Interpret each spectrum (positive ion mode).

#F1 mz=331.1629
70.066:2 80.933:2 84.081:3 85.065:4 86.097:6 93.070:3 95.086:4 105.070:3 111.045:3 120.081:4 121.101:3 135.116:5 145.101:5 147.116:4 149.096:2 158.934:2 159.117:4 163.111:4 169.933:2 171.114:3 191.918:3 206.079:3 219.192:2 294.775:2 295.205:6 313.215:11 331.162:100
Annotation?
Low-mass fragments fit 159.117 C12H15+, 149.096 C10H13O+, 145.101 C11H13+, 135.116 C10H15+, 121.101 C9H13+, 120.081 C8H10N+, 111.045 C6H7O2+, 105.070 C8H9+, 95.086 C7H11+, 93.070 C7H9+, 86.097 C5H12N+, 85.065 C5H9O+, 84.081 C5H10N+, 70.066 C4H8N+. Possible markers: 120.081 (phenylalanine immonium), 86.097 (leucine or isoleucine immonium), 84.081 (lysine or pipecolate immonium). tR 3.1 min.

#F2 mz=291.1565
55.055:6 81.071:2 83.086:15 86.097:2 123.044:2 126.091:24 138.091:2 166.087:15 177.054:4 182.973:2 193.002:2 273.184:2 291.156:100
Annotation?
Tentative composition C15H24NaO4+. The call may need more than this one scan. tR 3.1 min.

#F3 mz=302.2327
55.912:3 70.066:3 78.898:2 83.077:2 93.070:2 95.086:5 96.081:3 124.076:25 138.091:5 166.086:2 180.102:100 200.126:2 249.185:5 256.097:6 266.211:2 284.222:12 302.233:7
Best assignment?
Ion C16H32NO4+, likely [M+H]+ of C16H31NO4; structure open. Some main peaks are unassigned, so the spectrum may be mixed. tR 3.1 min.

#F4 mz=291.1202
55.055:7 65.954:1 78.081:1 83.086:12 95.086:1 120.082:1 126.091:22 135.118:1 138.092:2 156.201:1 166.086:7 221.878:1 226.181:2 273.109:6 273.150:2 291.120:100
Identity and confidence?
Tentative composition C14H20NaO5+. This scan alone may not settle the call. tR 3.2 min.

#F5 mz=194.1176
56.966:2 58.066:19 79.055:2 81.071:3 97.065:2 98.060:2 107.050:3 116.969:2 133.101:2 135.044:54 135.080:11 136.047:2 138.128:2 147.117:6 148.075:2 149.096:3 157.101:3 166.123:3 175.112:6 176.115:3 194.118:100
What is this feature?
Tentatively (4-carboxyphenyl)methyl-trimethylazanium, C[N+](C)(C)Cc1ccc(C(=O)O)cc1 (C11H16NO2, [M]+). tR 3.2 min.
Peaks:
- 58.066: C3H8N+ (loss of C8H8O2)
- 79.055: C6H7+ (loss of C5H9NO2)
- 81.071: C6H9+ (loss of C5H7NO2)
- 98.060: C5H8NO+ (loss of C6H8O)
- 107.050: C7H7O+ (loss of C4H9NO)
- 133.101: C10H13+ (loss of CH3NO2)
- 135.044: C8H7O2+ (loss of C3H9N)
- 135.080: C9H11O+ (loss of C2H5NO)
- 138.128: C9H16N+ (loss of C2O2)
- 148.075: C9H10NO+ (loss of C2H6O)
- 149.096: C10H13O+ (loss of CH3NO)
- 166.123: C10H16NO+ (loss of CO)
- 194.118: C11H16NO2+ (precursor)
Ranked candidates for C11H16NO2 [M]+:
- (4-carboxyphenyl)methyl-trimethylazanium, C[N+](C)(C)Cc1ccc(C(=O)O)cc1 (53%)
- (3-carboxyphenyl)methyl-trimethylazanium, C[N+](C)(C)Cc1cccc(C(=O)O)c1 (6%)
- not listed (41%)

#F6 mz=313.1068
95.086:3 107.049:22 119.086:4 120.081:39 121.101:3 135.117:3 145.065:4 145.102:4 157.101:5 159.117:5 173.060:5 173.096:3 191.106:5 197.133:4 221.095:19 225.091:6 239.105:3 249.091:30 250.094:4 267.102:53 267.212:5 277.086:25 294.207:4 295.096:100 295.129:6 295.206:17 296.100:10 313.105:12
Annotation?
Precursor loses H2O to 295.096, 2 H2O to 277.086, CH2O2 to 267.102, CH2O2 + H2O to 249.091. Low-mass fragments fit 159.117 C12H15+, 120.081 C8H10N+, 107.049 C7H7O+. Possible markers: 120.081 (phenylalanine immonium). tR 3.4 min.

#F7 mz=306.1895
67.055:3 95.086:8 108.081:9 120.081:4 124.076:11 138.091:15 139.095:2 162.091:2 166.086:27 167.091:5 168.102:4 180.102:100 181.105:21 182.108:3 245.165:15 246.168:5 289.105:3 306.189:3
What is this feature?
Tentative composition C17H25N2O3+. What was isolated is the M+1 isotope of that ion. tR 3.2 min.

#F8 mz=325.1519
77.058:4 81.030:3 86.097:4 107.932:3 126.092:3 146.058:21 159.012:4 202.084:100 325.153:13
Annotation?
The ion is C17H22N2NaO3+. This scan alone may not settle the call. tR 3.2 min.
Peaks:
- 86.097: C5H12N+
- 146.058: C7H9NNaO+ (loss of C10H13NO2)
- 202.084: C10H13NNaO2+ (loss of C7H9NO)
- 325.153: C17H22N2NaO3+ (precursor)

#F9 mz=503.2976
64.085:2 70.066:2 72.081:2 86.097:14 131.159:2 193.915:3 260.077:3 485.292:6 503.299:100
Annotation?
Low-mass fragments fit 86.097 C5H12N+, 72.081 C4H10N+, 70.066 C4H8N+. Possible markers: 86.097 (leucine or isoleucine immonium). tR 3.3 min.

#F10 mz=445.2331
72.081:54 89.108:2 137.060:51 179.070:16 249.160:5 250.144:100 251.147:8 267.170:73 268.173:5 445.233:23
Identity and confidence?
Tentatively JBIR-94, COc1cc(CCC(=O)NCCCCNC(=O)CCc2ccc(O)c(OC)c2)ccc1O (C24H32N2O6, [M+H]+). Class: Phenols. tR 3.4 min.
Peaks:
- 72.081: C4H10N+
- 137.060: C8H9O2+
- 179.070: C10H11O3+
- 249.160: C14H21N2O2+ (loss of C10H12O4)
- 250.144: C14H20NO3+ (loss of C10H13NO3)
- 267.170: C14H23N2O3+ (loss of C10H10O3)
- 445.233: C24H33N2O6+ (precursor)
Ranked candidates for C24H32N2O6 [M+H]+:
- JBIR-94, COc1cc(CCC(=O)NCCCCNC(=O)CCc2ccc(O)c(OC)c2)ccc1O (70%)
- not listed (30%)

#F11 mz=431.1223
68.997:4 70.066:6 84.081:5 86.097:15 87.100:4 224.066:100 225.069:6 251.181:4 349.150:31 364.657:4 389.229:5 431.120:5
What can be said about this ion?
Candidate ion formulas, none certain: C16H23N4O8S+, score 0.26. Low-mass fragments fit 86.097 C5H12N+, 70.066 C4H8N+. Possible markers: 86.097 (leucine or isoleucine immonium). tR 3.3 min.

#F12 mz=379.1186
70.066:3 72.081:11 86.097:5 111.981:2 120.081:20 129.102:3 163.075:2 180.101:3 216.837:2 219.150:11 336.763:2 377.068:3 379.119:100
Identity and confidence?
Low-mass fragments fit 129.102 C6H13N2O+, 120.081 C8H10N+, 86.097 C5H12N+, 72.081 C4H10N+. Possible markers: 120.081 (phenylalanine immonium), 86.097 (leucine or isoleucine immonium). tR 3.2 min.

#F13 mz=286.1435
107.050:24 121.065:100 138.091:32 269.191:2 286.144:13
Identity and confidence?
[M+H]+ of C17H19NO3, probably 3-(4-hydroxyphenyl)-N-[2-(4-hydroxyphenyl)ethyl]propanamide, O=C(CCc1ccc(O)cc1)NCCc1ccc(O)cc1. Class: Phenols. tR 3.3 min.
Peaks:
- 107.050: C7H7O+ hydroxybenzyl
- 121.065: C8H9O+ (*CCc1ccc(O)cc1)
- 138.091: C8H12NO+ (*NCCc1ccc(O)cc1)
- 286.144: C17H20NO3+ (precursor)
Ranked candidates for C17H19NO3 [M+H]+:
- 3-(4-hydroxyphenyl)-N-[2-(4-hydroxyphenyl)ethyl]propanamide, O=C(CCc1ccc(O)cc1)NCCc1ccc(O)cc1 (72%)
- not listed (28%)

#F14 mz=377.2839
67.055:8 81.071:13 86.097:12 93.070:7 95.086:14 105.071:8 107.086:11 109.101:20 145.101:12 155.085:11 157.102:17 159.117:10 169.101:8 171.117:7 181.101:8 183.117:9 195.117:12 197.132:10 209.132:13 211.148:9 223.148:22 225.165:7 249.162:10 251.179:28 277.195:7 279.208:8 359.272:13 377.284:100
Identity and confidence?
Low-mass fragments fit 171.117 C13H15+, 169.101 C13H13+, 159.117 C12H15+, 157.102 C12H13+, 155.085 C12H11+, 145.101 C11H13+, 109.101 C8H13+, 107.086 C8H11+, 105.071 C8H9+, 95.086 C7H11+, 93.070 C7H9+, 86.097 C5H12N+, 81.071 C6H9+, 67.055 C5H7+. Possible markers: 86.097 (leucine or isoleucine immonium). tR 3.4 min.

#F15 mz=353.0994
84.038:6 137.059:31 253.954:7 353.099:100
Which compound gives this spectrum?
Tentative composition C18H18NaO6+. tR 3.4 min.
Peaks:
- 137.059: C8H9O2+
- 353.099: C18H18NaO6+ (precursor)
Ranked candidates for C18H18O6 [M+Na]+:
- COc1ccc(CC2COc3cc(C)c(O)c(O)c3C2=O)cc1O (12%)
- COc1cc(O)c2c(c1)OCC(Cc1ccc(O)c(OC)c1)C2=O (5%)
- COc1ccc(CC2COc3cc(O)cc(OC)c3C2=O)cc1O (5%)
- COc1cc(O)c2c(c1)OCC(Cc1ccc(OC)c(O)c1)C2=O (4%)
- not listed (74%)

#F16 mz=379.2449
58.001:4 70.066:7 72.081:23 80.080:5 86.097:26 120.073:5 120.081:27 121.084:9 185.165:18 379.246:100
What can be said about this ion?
Low-mass fragments fit 120.081 C8H10N+, 86.097 C5H12N+, 72.081 C4H10N+, 70.066 C4H8N+. Possible markers: 120.081 (phenylalanine immonium), 86.097 (leucine or isoleucine immonium), 70.066 (proline immonium). tR 3.1 min.

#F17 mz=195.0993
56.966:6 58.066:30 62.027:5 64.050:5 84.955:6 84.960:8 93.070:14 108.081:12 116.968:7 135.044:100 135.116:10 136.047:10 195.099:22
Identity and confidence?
Tentative composition C9H16NaO3+. Another ion of the same compound would help confirm this. tR 3.2 min.

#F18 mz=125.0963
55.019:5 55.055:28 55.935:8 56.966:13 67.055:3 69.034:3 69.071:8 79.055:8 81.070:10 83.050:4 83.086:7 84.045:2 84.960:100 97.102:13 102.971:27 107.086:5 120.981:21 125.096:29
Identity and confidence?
Ion C8H13O+, likely [M+H]+ of C8H12O; structure open. Some main peaks are unassigned, so the spectrum may be mixed. tR 3.2 min.

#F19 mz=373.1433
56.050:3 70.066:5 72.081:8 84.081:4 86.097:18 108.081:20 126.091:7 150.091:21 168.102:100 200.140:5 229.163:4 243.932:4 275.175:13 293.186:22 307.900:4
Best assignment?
Candidate ion formulas, none certain: C16H25N2O6S+, score 0.13. Low-mass fragments fit 150.091 C9H12NO+, 126.091 C7H12NO+, 108.081 C7H10N+, 86.097 C5H12N+, 72.081 C4H10N+, 70.066 C4H8N+. Possible markers: 86.097 (leucine or isoleucine immonium). tR 3.1 min.

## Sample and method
Source: Rattus norvegicus
MS platform: Q Exactive
Preparation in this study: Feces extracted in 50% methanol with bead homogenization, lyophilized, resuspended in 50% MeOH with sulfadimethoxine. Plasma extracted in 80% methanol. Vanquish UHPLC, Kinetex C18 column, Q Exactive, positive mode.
Extract: methanol-water methanol-water (1:1)
Strain: Sprague Dawley
Sleep: sleep deprivation
Method: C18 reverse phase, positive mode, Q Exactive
Treatment: control diet
Time: time point 4
Material: feces
Latitude and longitude as deposited: 42.06 N, 87.67 W
Dataset: ONR Primary - Stool and Plasma
Tags: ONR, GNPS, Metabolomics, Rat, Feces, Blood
